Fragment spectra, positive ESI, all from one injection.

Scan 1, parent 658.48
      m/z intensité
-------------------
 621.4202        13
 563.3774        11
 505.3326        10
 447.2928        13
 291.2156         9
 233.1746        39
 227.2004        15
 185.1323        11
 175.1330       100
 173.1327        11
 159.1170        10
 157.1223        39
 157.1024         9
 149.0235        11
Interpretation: Fragments with one fitting formula: 157.1024 C12H13+. tR 3677 s.

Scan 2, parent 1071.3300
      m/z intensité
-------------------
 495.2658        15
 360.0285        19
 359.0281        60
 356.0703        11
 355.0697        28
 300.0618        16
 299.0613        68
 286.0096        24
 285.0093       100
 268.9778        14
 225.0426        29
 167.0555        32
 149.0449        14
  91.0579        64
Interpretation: Likely siloxane background ion. tR 3678 s.

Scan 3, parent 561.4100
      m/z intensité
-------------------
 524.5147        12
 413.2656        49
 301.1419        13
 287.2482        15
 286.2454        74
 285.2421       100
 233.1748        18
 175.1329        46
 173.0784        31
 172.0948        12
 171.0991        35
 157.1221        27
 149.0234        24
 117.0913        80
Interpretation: Fragments with one fitting formula: 117.0913 C6H13O2+. tR 3678 s.

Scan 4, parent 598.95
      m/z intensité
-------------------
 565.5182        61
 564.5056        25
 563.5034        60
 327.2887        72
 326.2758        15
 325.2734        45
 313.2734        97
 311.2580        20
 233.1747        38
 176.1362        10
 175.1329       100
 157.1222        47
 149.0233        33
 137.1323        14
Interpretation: No confident match or formula. tR 3679 s.

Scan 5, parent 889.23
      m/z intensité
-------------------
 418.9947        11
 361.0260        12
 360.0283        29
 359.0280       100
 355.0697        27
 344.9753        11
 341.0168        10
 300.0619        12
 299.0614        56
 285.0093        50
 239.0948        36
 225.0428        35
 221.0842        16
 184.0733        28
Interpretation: Likely siloxane background ion. tR 3679 s.

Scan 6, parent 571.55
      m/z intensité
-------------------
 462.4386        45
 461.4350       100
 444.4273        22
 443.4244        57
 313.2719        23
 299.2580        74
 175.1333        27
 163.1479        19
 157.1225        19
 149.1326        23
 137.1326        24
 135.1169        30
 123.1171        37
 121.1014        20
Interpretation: Fragments with one fitting formula: 137.1326 C10H17+, 135.1169 C10H15+, 123.1171 C9H15+, 121.1014 C9H13+. tR 3680 s.

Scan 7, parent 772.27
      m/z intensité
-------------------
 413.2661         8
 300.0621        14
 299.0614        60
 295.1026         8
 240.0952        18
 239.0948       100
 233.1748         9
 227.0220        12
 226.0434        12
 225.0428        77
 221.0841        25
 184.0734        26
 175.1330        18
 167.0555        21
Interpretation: Likely siloxane background ion. tR 3680 s.

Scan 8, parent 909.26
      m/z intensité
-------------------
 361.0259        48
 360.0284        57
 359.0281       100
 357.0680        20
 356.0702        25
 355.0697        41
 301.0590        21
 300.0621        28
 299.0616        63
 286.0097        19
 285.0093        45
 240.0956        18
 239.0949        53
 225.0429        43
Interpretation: Likely siloxane background ion. tR 3681 s.

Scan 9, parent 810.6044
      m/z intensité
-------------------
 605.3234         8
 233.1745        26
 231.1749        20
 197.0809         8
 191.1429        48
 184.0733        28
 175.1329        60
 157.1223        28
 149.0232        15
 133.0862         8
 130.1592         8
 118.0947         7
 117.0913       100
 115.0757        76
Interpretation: Fragments with one fitting formula: 130.1592 C8H20N+, 117.0913 C6H13O2+, 115.0757 C6H11O2+. tR 3681 s.

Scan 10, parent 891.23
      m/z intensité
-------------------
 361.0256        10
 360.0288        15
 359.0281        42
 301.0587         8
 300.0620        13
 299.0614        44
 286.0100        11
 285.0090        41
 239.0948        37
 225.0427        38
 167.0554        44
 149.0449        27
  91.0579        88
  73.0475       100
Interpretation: Likely siloxane background ion. tR 3681 s.

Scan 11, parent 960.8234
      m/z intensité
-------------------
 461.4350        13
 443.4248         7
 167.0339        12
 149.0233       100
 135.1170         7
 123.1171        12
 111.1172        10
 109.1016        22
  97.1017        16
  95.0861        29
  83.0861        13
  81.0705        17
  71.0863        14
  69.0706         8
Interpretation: Fragments with one fitting formula: 135.1170 C10H15+, 123.1171 C9H15+, 111.1172 C8H15+, 109.1016 C8H13+, 97.1017 C7H13+, 95.0861 C7H11+, 83.0861 C6H11+, 81.0705 C6H9+, 71.0863 C5H11+, 69.0706 C5H9+. tR 3682 s.

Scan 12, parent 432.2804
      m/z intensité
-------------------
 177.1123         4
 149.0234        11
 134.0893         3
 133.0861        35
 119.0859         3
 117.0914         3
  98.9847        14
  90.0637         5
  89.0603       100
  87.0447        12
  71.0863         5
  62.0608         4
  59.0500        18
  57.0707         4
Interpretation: Fragments with one fitting formula: 89.0603 C4H9O2+, 87.0447 C4H7O2+, 59.0500 C3H7O+. Possible markers: 89.0603 (polyethylene glycol unit). tR 3682 s.

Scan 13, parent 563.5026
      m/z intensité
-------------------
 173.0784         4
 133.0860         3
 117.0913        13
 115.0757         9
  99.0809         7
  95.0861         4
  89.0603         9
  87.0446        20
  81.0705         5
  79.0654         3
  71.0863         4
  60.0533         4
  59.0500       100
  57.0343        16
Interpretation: Fragments with one fitting formula: 117.0913 C6H13O2+, 115.0757 C6H11O2+, 99.0809 C6H11O+, 89.0603 C4H9O2+, 87.0446 C4H7O2+, 59.0500 C3H7O+. tR 3683 s.

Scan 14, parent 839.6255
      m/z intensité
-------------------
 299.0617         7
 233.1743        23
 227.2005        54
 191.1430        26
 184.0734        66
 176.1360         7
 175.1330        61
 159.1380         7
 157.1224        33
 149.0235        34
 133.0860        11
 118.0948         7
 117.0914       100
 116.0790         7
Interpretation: Fragments with one fitting formula: 117.0914 C6H13O2+. tR 3684 s.

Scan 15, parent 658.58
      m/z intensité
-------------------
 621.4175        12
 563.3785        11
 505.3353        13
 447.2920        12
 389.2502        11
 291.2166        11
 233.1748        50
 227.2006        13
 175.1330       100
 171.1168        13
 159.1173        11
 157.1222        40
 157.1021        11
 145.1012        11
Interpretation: Fragments with one fitting formula: 159.1173 C12H15+, 157.1021 C12H13+. tR 3685 s.

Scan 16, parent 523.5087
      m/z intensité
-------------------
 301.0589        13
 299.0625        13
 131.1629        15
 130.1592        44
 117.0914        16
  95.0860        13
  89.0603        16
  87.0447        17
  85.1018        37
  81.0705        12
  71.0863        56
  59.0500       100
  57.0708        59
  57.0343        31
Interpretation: Fragments with one fitting formula: 130.1592 C8H20N+, 117.0914 C6H13O2+, 95.0860 C7H11+, 89.0603 C4H9O2+, 87.0447 C4H7O2+, 85.1018 C6H13+, 81.0705 C6H9+, 71.0863 C5H11+, 59.0500 C3H7O+, 57.0343 C3H5O+. Possible markers: 89.0603 (polyethylene glycol unit). tR 3689 s.

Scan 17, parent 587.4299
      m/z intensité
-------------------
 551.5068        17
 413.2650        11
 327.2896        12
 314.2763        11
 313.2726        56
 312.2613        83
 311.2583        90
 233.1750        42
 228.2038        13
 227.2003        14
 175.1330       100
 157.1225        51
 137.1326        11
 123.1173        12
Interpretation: Fragments with one fitting formula: 123.1173 C9H15+. tR 3689 s.

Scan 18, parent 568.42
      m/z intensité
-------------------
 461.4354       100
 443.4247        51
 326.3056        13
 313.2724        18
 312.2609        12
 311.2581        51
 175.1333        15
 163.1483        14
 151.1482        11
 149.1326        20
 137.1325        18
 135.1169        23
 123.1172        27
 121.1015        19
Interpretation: Fragments with one fitting formula: 123.1172 C9H15+, 121.1015 C9H13+. tR 3689 s.

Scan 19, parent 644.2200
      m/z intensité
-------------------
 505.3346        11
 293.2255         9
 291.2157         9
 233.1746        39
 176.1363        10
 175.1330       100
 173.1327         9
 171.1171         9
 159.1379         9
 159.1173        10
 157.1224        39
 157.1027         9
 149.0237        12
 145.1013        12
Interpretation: Fragments with one fitting formula: 171.1171 C13H15+, 159.1173 C12H15+, 145.1013 C11H13+. tR 3689 s.

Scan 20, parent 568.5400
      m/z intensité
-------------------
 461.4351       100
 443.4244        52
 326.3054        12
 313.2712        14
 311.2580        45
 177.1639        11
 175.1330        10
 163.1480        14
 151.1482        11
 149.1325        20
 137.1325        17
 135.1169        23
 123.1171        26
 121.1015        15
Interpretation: Fragments with one fitting formula: 123.1171 C9H15+, 121.1015 C9H13+. tR 3689 s.

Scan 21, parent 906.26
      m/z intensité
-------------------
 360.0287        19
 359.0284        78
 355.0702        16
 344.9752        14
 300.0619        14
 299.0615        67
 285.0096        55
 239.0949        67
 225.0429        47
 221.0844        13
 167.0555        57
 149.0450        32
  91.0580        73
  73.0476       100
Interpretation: Likely siloxane background ion. tR 3690 s.

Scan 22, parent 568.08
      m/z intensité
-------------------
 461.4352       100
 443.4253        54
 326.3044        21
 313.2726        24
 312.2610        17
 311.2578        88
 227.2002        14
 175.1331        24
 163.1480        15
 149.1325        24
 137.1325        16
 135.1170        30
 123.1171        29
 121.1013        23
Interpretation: Fragments with one fitting formula: 135.1170 C10H15+, 123.1171 C9H15+, 121.1013 C9H13+. tR 3690 s.

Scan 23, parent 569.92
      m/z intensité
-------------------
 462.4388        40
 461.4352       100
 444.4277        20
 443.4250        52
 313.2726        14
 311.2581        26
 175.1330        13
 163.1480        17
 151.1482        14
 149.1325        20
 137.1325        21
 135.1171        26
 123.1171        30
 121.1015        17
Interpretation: Fragments with one fitting formula: 135.1171 C10H15+, 123.1171 C9H15+, 121.1015 C9H13+. tR 3690 s.

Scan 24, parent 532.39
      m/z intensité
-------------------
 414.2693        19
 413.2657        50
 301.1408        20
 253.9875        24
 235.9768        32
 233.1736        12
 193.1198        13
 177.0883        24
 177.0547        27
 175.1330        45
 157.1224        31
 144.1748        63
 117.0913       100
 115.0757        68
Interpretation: Fragments with one fitting formula: 117.0913 C6H13O2+, 115.0757 C6H11O2+. tR 3691 s.

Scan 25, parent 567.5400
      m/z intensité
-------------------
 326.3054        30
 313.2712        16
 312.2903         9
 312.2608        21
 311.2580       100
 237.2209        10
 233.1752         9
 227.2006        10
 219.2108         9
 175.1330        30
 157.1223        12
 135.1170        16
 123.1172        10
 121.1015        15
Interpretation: Fragments with one fitting formula: 135.1170 C10H15+, 123.1172 C9H15+, 121.1015 C9H13+. tR 3693 s.

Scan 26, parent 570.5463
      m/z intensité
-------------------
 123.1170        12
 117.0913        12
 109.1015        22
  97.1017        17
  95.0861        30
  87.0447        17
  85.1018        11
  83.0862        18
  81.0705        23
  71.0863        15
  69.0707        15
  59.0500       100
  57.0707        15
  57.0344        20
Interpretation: Fragments with one fitting formula: 123.1170 C9H15+, 117.0913 C6H13O2+, 109.1015 C8H13+, 97.1017 C7H13+, 95.0861 C7H11+, 87.0447 C4H7O2+, 85.1018 C6H13+, 83.0862 C6H11+, 81.0705 C6H9+, 71.0863 C5H11+, 69.0707 C5H9+, 59.0500 C3H7O+. tR 3694 s.

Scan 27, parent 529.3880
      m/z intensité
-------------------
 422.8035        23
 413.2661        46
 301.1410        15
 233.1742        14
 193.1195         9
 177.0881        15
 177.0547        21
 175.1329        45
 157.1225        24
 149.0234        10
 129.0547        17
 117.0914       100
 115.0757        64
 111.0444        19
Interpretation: Fragments with one fitting formula: 117.0914 C6H13O2+, 115.0757 C6H11O2+, 111.0444 C6H7O2+. tR 3694 s.

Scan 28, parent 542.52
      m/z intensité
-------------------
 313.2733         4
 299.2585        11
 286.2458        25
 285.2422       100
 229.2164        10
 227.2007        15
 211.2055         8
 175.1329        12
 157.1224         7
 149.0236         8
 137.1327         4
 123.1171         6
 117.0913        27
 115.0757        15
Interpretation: Fragments with one fitting formula: 123.1171 C9H15+, 117.0913 C6H13O2+, 115.0757 C6H11O2+. tR 3694 s.

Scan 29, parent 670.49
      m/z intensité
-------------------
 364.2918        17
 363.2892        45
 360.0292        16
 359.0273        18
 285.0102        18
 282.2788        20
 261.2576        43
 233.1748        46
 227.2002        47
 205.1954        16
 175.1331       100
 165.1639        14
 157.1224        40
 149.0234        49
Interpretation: Not annotated. tR 3696 s.

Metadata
Sample origin: Theonella swinhoei
Mass spectrometer: Q Exactive
Strain: yellow chemotype
Material: whole sponge
Dataset: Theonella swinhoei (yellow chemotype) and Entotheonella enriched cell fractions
